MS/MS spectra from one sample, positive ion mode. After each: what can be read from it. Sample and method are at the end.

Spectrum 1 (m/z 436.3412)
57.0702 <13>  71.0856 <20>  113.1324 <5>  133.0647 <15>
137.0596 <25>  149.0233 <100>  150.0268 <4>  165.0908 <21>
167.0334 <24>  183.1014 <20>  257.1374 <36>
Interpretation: Ion C26H46NO4+, likely [M+NH4]+ of C26H42O4; structure open. Estimated probability 0.85. Elutes at 1.8 min.
Fragment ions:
57.0702 = C4H9+
71.0856 = C5H11+
113.1324 = C8H17+
133.0647 = C9H9O+
137.0596 = C8H9O2+
149.0233 = C8H5O3+
165.0908 = C10H13O2+
167.0334 = C8H7O4+
183.1014 = C10H15O3+
Ranked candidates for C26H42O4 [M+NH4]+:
Dinonyl phthalate, CCCCCCCCCOC(=O)c1ccccc1C(=O)OCCCCCCCCC: 0.11
Octyl decyl phthalate, CCCCCCCCCCOC(=O)c1ccccc1C(=O)OCCCCCCCC: 0.05
1-O-heptyl 2-O-undecyl benzene-1,2-dicarboxylate, CCCCCCCCCCCOC(=O)c1ccccc1C(=O)OCCCCCCC: 0.04
bis(2-ethylheptyl) benzene-1,2-dicarboxylate, CCCCCC(CC)COC(=O)c1ccccc1C(=O)OCC(CC)CCCCC: 0.03
none of these: 0.77

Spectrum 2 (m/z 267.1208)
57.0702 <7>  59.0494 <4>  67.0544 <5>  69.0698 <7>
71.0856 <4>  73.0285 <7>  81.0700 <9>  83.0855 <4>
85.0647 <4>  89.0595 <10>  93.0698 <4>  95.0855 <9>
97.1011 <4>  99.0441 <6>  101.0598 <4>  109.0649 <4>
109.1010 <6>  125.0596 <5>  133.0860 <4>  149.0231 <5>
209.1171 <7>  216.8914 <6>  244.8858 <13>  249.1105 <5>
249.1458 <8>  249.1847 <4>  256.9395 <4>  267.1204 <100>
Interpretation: Ion C12H20NaO5+, likely [M+Na]+ of C12H20O5; structure open. This scan alone may not settle the call. Estimated probability 0.74. Elutes at 1.8 min.
Fragment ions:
57.0702 = C4H9+
59.0494 = C3H7O+
67.0544 = C5H7+
69.0698 = C5H9+
71.0856 = C5H11+
73.0285 = C3H5O2+
81.0700 = C6H9+
83.0855 = C6H11+
85.0647 = C5H9O+
89.0595 = C4H9O2+
93.0698 = C7H9+
95.0855 = C7H11+
97.1011 = C7H13+
99.0441 = C5H7O2+
101.0598 = C5H9O2+
109.0649 = C7H9O+
109.1010 = C8H13+
125.0596 = C7H9O2+
133.0860 = C6H13O3+
209.1171 = C12H17O3+ loss of H3NaO2
249.1105 = C12H18NaO4+ loss of H2O
267.1204 = C12H20NaO5+ (precursor)

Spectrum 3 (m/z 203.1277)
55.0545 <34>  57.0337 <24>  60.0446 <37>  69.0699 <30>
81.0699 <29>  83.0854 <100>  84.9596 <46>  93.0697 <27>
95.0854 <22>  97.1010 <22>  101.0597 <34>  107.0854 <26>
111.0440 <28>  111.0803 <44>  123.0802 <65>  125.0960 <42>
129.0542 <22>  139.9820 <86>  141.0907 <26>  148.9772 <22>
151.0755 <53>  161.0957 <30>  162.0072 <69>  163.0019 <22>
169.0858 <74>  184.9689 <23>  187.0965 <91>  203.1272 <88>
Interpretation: Ion C10H19O4+, likely [M+H]+ of C10H18O4; structure open. Estimated probability 0.73. Elutes at 1.8 min.
Fragment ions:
55.0545 = C4H7+
57.0337 = C3H5O+
69.0699 = C5H9+
81.0699 = C6H9+
83.0854 = C6H11+
93.0697 = C7H9+
95.0854 = C7H11+
97.1010 = C7H13+
101.0597 = C5H9O2+
107.0854 = C8H11+ loss of C2H8O4
111.0440 = C6H7O2+ loss of C4H12O2
111.0803 = C7H11O+ loss of C3H8O3
123.0802 = C8H11O+ loss of C2H8O3
125.0960 = C8H13O+ loss of C2H6O3
129.0542 = C6H9O3+ loss of C4H10O
141.0907 = C8H13O2+ loss of C2H6O2
151.0755 = C9H11O2+ loss of CH8O2
169.0858 = C9H13O3+ loss of CH6O
187.0965 = C9H15O4+ loss of CH4
203.1272 = C10H19O4+ (precursor)
Ranked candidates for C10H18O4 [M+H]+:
Sebacic acid, O=C(O)CCCCCCCCC(=O)O: 0.08
COC(=O)CCCCCCCC(=O)O: 0.04
none of these: 0.88

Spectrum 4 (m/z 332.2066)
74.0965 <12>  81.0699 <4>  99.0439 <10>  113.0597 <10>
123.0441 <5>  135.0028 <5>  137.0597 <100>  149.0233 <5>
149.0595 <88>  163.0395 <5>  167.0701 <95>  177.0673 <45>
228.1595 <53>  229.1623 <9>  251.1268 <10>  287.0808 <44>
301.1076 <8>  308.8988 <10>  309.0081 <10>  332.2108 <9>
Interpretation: Tentative composition C16H30NO6+. Estimated probability 0.78. Elutes at 1.8 min.
Fragment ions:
81.0699 = C6H9+
99.0439 = C5H7O2+
113.0597 = C6H9O2+
123.0441 = C7H7O2+
137.0597 = C8H9O2+
149.0233 = C8H5O3+
149.0595 = C9H9O2+
163.0395 = C9H7O3+
167.0701 = C9H11O3+
228.1595 = C12H22NO3+
251.1268 = C14H19O4+ loss of C2H11NO2

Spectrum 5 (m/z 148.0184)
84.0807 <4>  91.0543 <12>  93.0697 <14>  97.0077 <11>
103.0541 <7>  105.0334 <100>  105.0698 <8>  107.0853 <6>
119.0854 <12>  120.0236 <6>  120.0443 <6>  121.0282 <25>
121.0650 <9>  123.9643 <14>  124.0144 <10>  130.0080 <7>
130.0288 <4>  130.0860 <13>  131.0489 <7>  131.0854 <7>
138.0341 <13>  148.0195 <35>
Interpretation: Formula: undetermined. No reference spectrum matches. Elutes at 1.8 min.

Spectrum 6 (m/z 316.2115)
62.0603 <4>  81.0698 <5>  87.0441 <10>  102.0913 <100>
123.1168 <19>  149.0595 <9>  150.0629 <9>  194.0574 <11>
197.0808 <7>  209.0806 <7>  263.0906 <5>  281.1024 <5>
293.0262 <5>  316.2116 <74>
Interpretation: Ion C16H30NO5+, likely [M+H]+ of C16H29NO5; structure open. Estimated probability 0.78. Elutes at 1.9 min.
Fragment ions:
62.0603 = C2H8NO+
81.0698 = C6H9+
87.0441 = C4H7O2+
102.0913 = C5H12NO+
123.1168 = C9H15+
149.0595 = C9H9O2+
316.2116 = C16H30NO5+ (precursor)
Ranked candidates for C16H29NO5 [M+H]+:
CC1(C)CC(OC(=O)CCCC(=O)O)CC(C)(C)N1CCO (in silico): 0.13
COC(=O)CCC(=O)OCCN1C(C)(C)CC(O)CC1(C)C: 0.03
none of these: 0.84

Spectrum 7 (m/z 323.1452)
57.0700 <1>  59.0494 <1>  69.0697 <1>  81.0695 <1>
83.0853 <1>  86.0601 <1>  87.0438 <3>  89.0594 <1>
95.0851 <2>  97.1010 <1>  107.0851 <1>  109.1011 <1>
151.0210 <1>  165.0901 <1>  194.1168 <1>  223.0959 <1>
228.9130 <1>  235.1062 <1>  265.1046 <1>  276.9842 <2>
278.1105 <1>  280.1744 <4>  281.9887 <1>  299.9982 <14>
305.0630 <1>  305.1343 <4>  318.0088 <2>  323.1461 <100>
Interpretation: Ion C15H24NaO6+, likely [M+Na]+ of C15H24O6; structure open. Elutes at 1.9 min.

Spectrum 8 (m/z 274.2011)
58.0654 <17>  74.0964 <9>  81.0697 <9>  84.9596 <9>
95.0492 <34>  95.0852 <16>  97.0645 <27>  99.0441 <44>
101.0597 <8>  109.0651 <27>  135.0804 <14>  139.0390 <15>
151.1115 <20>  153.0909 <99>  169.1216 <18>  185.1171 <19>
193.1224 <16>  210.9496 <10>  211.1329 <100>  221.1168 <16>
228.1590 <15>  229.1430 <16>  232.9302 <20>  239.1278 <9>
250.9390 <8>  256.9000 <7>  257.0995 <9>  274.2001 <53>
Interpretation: Ion C14H28NO4+, likely [M+NH4]+ of C14H24O4; structure open. Estimated probability 0.73. Elutes at 1.9 min.
Fragment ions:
81.0697 = C6H9+
95.0492 = C6H7O+
95.0852 = C7H11+
97.0645 = C6H9O+
99.0441 = C5H7O2+
101.0597 = C5H9O2+
109.0651 = C7H9O+
135.0804 = C9H11O+
139.0390 = C7H7O3+
169.1216 = C10H17O2+
185.1171 = C10H17O3+ loss of C4H11NO
193.1224 = C12H17O2+ loss of C2H11NO2
211.1329 = C12H19O3+ loss of C2H9NO
228.1590 = C12H22NO3+ loss of C2H6O
229.1430 = C12H21O4+ loss of C2H7N
274.2001 = C14H28NO4+ (precursor)

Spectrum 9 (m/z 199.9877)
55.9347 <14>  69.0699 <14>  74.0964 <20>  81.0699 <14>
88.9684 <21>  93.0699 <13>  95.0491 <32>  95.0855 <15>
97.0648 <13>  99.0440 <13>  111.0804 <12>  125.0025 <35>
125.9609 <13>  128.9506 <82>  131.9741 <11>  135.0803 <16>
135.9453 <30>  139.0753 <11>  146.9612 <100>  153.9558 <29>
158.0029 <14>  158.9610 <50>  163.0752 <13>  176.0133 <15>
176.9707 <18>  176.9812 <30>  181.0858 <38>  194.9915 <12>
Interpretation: Reads as iron adduct ion (FeC5H8N2O3+). Estimated probability 0.94. Elutes at 1.9 min.

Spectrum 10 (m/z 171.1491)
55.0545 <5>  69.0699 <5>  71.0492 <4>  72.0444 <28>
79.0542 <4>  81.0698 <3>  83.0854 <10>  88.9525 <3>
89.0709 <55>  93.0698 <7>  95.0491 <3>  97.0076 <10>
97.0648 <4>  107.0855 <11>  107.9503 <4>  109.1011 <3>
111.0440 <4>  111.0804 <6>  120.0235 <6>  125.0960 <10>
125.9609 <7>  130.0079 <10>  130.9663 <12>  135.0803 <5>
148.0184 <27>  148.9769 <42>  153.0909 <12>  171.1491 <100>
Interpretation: Tentatively 3-Cyclohexyl-1,1-dimethylurea, CN(C)C(=O)NC1CCCCC1 or a related isomer (C9H18N2O, [M+H]+). Estimated probability 0.57. Elutes at 1.9 min.
Fragment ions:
55.0545 = C4H7+
69.0699 = C5H9+
71.0492 = C4H7O+
72.0444 = C3H6NO+ loss of C6H13N
79.0542 = C6H7+ loss of C3H12N2O
81.0698 = C6H9+ loss of C3H10N2O
83.0854 = C6H11+ loss of C3H8N2O
89.0709 = C3H9N2O+ loss of C6H10
93.0698 = C7H9+ loss of C2H10N2O
97.0648 = C6H9O+ loss of C3H10N2
107.0855 = C8H11+ loss of CH8N2O
109.1011 = C8H13+ loss of CH6N2O
111.0804 = C7H11O+ loss of C2H8N2
125.0960 = C8H13O+ loss of CH6N2
171.1491 = C9H19N2O+ (precursor)
Ranked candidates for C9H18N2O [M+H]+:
3-Cyclohexyl-1,1-dimethylurea, CN(C)C(=O)NC1CCCCC1: 0.48
none of these: 0.52

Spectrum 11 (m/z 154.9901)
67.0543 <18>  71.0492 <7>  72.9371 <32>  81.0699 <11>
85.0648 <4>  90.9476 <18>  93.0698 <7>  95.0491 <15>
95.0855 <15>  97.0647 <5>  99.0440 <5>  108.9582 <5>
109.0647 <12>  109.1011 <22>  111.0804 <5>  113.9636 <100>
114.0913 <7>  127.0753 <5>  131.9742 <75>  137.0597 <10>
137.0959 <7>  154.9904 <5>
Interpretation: Reads as iron adduct ion (FeC4H7N2O+). Estimated probability 0.95. Elutes at 1.9 min.

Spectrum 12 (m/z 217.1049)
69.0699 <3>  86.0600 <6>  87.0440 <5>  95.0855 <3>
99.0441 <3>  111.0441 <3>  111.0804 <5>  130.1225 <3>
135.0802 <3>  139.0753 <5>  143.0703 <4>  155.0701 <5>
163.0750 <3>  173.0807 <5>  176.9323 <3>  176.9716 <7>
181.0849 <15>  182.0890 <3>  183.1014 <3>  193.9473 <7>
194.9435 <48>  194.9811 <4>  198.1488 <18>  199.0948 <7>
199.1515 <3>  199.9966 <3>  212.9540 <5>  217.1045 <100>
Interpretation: Neutral losses: H2O to 199.0948, 2 H2O to 181.0849. Small ions: 173.0807 C8H13O4+, 143.0703 C7H11O3+, 86.0600 C4H8NO+. Formula: undetermined. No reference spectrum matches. Elutes at 2.0 min.

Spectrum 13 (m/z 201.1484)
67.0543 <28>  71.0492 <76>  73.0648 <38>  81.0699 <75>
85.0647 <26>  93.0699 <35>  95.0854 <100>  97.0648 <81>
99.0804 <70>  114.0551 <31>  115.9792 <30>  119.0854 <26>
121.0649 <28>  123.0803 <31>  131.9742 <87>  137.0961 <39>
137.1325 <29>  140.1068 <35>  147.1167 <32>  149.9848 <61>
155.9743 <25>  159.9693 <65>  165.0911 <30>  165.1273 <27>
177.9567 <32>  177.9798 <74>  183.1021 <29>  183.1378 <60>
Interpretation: Ion C11H21O3+, likely [M+H]+ of C11H20O3; structure open. Estimated probability 0.87. Elutes at 2.0 min.
Fragment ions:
67.0543 = C5H7+
71.0492 = C4H7O+
73.0648 = C4H9O+
81.0699 = C6H9+
85.0647 = C5H9O+
93.0699 = C7H9+
95.0854 = C7H11+
97.0648 = C6H9O+
99.0804 = C6H11O+
119.0854 = C9H11+ loss of C2H10O3
121.0649 = C8H9O+ loss of C3H12O2
123.0803 = C8H11O+ loss of C3H10O2
137.0961 = C9H13O+ loss of C2H8O2
137.1325 = C10H17+ loss of CH2O2 + H2O
147.1167 = C11H15+ loss of 3 H2O
165.1273 = C11H17O+ loss of 2 H2O
183.1378 = C11H19O2+ loss of H2O

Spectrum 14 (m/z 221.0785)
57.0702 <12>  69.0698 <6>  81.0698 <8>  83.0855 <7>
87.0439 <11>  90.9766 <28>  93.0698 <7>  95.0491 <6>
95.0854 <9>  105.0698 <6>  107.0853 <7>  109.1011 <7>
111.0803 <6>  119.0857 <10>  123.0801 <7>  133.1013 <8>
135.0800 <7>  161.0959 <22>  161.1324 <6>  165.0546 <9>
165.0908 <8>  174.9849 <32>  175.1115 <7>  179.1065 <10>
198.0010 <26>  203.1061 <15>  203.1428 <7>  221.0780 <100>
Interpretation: Ion C10H14NaO4+, likely [M+Na]+ of C10H14O4; structure open. This scan alone may not settle the call. Estimated probability 0.70. Elutes at 2.0 min.
Fragment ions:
57.0702 = C4H9+
69.0698 = C5H9+
81.0698 = C6H9+
83.0855 = C6H11+
87.0439 = C4H7O2+
93.0698 = C7H9+
95.0491 = C6H7O+
95.0854 = C7H11+
105.0698 = C8H9+
107.0853 = C8H11+
109.1011 = C8H13+
111.0803 = C7H11O+
119.0857 = C9H11+
123.0801 = C8H11O+ loss of C2H3NaO3
135.0800 = C9H11O+ loss of CH3NaO3
165.0546 = C9H9O3+ loss of CH5NaO
221.0780 = C10H14NaO4+ (precursor)
Ranked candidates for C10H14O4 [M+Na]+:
Guaifenesin, COc1ccccc1OCC(O)CO: 0.22
none of these: 0.78

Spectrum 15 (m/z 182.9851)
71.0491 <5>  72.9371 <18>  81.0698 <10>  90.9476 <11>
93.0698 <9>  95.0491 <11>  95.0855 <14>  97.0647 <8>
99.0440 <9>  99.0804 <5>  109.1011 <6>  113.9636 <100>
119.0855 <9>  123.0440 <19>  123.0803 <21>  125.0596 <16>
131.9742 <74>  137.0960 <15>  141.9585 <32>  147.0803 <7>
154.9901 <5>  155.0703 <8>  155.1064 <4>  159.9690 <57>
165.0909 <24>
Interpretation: Reads as iron adduct ion (FeC5H7N2O2+). This scan alone may not settle the call. Estimated probability 0.92. Elutes at 2.0 min.

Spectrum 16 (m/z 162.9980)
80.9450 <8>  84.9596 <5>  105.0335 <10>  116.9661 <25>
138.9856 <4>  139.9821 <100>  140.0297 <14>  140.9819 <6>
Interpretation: Likely inorganic or metal-containing ion. Estimated probability 0.80. Elutes at 2.0 min.

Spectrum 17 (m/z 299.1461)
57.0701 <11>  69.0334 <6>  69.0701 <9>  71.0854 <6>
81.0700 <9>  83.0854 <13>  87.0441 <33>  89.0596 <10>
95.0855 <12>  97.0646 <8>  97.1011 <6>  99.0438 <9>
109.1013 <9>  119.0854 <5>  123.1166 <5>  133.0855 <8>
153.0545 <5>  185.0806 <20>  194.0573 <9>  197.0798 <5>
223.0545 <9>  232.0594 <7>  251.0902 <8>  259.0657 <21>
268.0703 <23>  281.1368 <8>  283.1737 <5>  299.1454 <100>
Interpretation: Ion C13H24NaO6+, likely [M+Na]+ of C13H24O6; structure open. This scan alone may not settle the call. Estimated probability 0.77. Elutes at 2.0 min.
Fragment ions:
57.0701 = C4H9+
69.0334 = C4H5O+
69.0701 = C5H9+
71.0854 = C5H11+
81.0700 = C6H9+
83.0854 = C6H11+
87.0441 = C4H7O2+
89.0596 = C4H9O2+
95.0855 = C7H11+
97.0646 = C6H9O+
97.1011 = C7H13+
99.0438 = C5H7O2+
109.1013 = C8H13+
119.0854 = C9H11+
123.1166 = C9H15+
133.0855 = C6H13O3+
153.0545 = C8H9O3+
185.0806 = C9H13O4+
197.0798 = C10H13O4+
299.1454 = C13H24NaO6+ (precursor)

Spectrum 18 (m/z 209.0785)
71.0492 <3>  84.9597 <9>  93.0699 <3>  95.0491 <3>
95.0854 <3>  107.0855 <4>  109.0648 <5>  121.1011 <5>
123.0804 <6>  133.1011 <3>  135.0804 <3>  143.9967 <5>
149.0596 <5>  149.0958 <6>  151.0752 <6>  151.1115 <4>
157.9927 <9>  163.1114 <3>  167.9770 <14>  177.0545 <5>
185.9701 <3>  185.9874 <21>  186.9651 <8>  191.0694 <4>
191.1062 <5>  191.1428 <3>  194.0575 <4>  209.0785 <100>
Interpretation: The ion is C9H14NaO4+. This ion alone may not settle the call. Elutes at 2.0 min.

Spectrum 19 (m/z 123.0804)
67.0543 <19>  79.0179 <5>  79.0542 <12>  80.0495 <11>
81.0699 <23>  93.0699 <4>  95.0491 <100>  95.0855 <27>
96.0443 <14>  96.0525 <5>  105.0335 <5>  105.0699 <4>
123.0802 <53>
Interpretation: Ion C8H11O+, likely [M+H]+ of C8H10O; structure open. Estimated probability 0.85. Elutes at 2.1 min.
Fragment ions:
67.0543 = C5H7+ loss of C3H4O
79.0179 = C5H3O+ loss of C3H8
79.0542 = C6H7+ loss of C2H4O
81.0699 = C6H9+ loss of C2H2O
93.0699 = C7H9+ loss of CH2O
95.0491 = C6H7O+ loss of C2H4
95.0855 = C7H11+ loss of CO
105.0699 = C8H9+ loss of H2O
123.0802 = C8H11O+ (precursor)

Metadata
MS platform: Q Exactive
Method: C18 positive ESI Q Exactive Plus
Run type: pooled QC
Project: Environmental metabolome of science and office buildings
